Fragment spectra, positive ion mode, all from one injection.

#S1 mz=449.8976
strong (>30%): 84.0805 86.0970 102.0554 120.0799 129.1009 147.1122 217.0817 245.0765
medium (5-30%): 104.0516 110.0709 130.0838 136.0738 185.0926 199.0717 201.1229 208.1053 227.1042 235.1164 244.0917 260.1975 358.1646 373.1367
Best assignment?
By mass alone: 147.1122 C6H15N2O2+, 110.0709 C5H8N3+, 102.0554 C4H8NO2+, 86.0970 C5H12N+, 84.0805 C5H10N+. No formula scored well. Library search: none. RT = 215 s

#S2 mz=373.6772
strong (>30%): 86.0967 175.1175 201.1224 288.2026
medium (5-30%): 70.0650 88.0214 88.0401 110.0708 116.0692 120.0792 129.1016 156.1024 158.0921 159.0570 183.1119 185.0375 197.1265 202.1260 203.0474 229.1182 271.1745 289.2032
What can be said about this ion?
By mass alone: 158.0921 C6H12N3O2+, 110.0708 C5H8N3+, 88.0401 C3H6NO2+, 86.0967 C5H12N+, 70.0650 C4H8N+. No formula scored well. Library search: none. RT = 211 s

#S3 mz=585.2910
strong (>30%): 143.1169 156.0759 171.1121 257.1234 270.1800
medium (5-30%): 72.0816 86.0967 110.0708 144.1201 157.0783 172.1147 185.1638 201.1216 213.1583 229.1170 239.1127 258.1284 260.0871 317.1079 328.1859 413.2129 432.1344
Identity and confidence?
By mass alone: 110.0708 C5H8N3+, 86.0967 C5H12N+, 72.0816 C4H10N+. No formula scored well. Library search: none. RT = 210 s

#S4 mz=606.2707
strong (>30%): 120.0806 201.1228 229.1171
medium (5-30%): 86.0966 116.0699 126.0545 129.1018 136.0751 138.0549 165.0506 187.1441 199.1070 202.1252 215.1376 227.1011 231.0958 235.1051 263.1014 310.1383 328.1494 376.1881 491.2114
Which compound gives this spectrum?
By mass alone: 120.0806 C8H10N+, 116.0699 C5H10NO2+, 86.0966 C5H12N+. No formula scored well. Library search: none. RT = 240 s

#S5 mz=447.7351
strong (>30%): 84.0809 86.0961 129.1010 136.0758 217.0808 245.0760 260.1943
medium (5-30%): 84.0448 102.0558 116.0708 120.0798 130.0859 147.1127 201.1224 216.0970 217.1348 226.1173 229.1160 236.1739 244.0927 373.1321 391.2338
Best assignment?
By mass alone: 147.1127 C6H15N2O2+, 116.0708 C5H10NO2+, 102.0558 C4H8NO2+, 86.0961 C5H12N+, 84.0809 C5H10N+, 84.0448 C4H6NO+. No formula scored well. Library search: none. RT = 214 s

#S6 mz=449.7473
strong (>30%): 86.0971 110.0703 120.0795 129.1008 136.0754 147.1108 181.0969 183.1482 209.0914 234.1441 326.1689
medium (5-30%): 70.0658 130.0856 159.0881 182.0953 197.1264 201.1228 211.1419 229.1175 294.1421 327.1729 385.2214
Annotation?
By mass alone: 86.0971 C5H12N+, 70.0658 C4H8N+. No formula scored well. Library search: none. RT = 204 s

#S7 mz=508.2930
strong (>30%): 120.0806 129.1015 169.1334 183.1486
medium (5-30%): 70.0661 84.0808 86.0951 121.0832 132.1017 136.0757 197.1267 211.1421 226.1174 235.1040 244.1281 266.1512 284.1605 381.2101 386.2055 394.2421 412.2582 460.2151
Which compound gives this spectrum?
By mass alone: 120.0806 C8H10N+, 84.0808 C5H10N+, 70.0661 C4H8N+. No formula scored well. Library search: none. RT = 243 s

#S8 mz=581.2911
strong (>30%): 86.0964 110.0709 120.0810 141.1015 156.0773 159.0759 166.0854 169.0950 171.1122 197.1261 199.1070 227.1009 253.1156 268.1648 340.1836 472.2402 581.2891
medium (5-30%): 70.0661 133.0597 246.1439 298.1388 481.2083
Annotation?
By mass alone: 120.0810 C8H10N+, 110.0709 C5H8N3+, 86.0964 C5H12N+, 70.0661 C4H8N+. No formula scored well. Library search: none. RT = 207 s

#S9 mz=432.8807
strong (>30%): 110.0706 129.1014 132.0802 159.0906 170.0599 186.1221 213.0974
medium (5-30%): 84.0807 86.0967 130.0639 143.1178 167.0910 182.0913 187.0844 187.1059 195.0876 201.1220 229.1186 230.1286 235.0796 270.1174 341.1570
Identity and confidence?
By mass alone: 132.0802 C9H10N+, 86.0967 C5H12N+, 84.0807 C5H10N+. No formula scored well. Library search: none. RT = 202 s

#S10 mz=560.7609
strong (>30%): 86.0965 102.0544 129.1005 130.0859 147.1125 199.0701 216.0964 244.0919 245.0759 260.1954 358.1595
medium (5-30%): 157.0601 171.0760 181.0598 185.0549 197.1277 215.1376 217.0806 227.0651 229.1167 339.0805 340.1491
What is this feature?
By mass alone: 171.0760 C7H11N2O3+, 147.1125 C6H15N2O2+, 102.0544 C4H8NO2+, 86.0965 C5H12N+. No formula scored well. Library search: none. RT = 223 s

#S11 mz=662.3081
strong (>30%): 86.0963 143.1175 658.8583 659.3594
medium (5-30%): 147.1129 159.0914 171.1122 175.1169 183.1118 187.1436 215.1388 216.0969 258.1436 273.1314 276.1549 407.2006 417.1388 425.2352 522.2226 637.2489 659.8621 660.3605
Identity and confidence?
By mass alone: 159.0914 C10H11N2+, 147.1129 C6H15N2O2+, 86.0963 C5H12N+. No formula scored well. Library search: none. RT = 239 s

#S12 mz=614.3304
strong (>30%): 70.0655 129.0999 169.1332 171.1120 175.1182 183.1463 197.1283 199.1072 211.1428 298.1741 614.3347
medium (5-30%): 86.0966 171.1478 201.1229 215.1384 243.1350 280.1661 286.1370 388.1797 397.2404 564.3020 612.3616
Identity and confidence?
By mass alone: 86.0966 C5H12N+, 70.0655 C4H8N+. No formula scored well. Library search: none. RT = 215 s

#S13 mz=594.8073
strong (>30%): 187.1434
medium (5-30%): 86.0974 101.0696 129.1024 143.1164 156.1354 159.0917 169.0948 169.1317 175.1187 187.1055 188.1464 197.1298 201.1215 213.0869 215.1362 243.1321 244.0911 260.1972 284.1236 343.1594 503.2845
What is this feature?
By mass alone: 159.0917 C10H11N2+, 86.0974 C5H12N+. No formula scored well. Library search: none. RT = 213 s

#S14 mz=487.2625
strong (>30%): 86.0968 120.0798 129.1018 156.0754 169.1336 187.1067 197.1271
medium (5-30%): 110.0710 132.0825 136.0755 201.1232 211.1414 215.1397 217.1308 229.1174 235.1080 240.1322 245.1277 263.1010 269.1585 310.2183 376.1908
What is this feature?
By mass alone: 110.0710 C5H8N3+, 86.0968 C5H12N+. No formula scored well. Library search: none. RT = 233 s

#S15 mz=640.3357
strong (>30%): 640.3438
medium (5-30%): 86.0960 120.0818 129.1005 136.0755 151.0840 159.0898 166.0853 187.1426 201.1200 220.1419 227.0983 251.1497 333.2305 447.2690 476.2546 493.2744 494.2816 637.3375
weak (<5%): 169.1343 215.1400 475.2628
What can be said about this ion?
By mass alone: 169.1343 C9H17N2O+, 120.0818 C8H10N+, 86.0960 C5H12N+. No formula scored well. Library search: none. RT = 247 s

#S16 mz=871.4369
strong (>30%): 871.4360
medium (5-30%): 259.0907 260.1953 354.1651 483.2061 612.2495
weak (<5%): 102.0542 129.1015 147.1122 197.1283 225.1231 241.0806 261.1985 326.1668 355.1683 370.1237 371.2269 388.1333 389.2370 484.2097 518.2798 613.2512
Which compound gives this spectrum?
By mass alone: 147.1122 C6H15N2O2+, 102.0542 C4H8NO2+. No formula scored well. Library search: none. RT = 218 s

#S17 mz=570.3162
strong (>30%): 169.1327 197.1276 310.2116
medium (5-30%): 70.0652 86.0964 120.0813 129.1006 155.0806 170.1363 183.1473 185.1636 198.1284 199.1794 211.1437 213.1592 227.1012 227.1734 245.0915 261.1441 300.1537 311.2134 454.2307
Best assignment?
By mass alone: 120.0813 C8H10N+, 86.0964 C5H12N+, 70.0652 C4H8N+. No formula scored well. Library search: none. RT = 220 s

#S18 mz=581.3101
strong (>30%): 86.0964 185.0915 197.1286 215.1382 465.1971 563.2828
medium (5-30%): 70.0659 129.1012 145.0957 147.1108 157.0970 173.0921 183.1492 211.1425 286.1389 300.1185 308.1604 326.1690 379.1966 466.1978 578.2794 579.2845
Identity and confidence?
By mass alone: 86.0964 C5H12N+, 70.0659 C4H8N+. No formula scored well. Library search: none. RT = 218 s

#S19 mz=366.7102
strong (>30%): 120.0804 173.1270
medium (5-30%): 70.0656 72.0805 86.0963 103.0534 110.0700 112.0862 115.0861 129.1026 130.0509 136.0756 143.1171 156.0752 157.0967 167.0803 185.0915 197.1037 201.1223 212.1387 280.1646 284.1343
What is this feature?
By mass alone: 130.0509 C5H8NO3+, 120.0804 C8H10N+, 115.0861 C5H11N2O+, 86.0963 C5H12N+, 72.0805 C4H10N+, 70.0656 C4H8N+. No formula scored well. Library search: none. RT = 225 s

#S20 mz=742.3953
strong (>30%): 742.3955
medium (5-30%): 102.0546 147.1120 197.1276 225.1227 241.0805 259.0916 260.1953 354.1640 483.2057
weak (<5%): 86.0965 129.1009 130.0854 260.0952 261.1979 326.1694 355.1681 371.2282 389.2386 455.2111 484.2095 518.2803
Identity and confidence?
By mass alone: 147.1120 C6H15N2O2+, 102.0546 C4H8NO2+, 86.0965 C5H12N+. No formula scored well. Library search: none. RT = 216 s

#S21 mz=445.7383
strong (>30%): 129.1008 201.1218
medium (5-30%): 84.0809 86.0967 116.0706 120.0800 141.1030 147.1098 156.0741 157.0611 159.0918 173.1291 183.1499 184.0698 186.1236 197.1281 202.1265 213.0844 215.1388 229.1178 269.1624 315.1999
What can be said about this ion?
By mass alone: 159.0918 C10H11N2+, 141.1030 C7H13N2O+, 116.0706 C5H10NO2+, 86.0967 C5H12N+, 84.0809 C5H10N+. No formula scored well. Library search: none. RT = 205 s

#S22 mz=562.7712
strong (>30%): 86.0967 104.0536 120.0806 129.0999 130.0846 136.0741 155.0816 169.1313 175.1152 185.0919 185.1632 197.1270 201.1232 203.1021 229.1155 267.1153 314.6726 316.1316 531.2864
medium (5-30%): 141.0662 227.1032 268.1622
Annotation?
By mass alone: 120.0806 C8H10N+, 86.0967 C5H12N+. No formula scored well. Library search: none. RT = 210 s

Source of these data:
Source given for the study: food metagenome
Acquired on: maXis
Method: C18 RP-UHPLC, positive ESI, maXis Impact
Extract: ethanol-water (19:1)
Material: ground meat
Strain: conventional ground beef
Data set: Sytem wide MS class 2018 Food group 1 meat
